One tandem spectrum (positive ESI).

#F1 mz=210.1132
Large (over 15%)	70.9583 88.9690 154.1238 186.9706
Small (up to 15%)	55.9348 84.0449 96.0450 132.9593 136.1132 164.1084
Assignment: Ion formula probably C11H16NO3+. Much of the strong signal is not assigned to this ion. Retention time: 36 s.

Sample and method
Source: Burkholderia
MS platform: Orbitrap ID-X
Method: Orbitrap ID-X LC-MS/MS
Extract: butanol
Medium: 2S4G
Study: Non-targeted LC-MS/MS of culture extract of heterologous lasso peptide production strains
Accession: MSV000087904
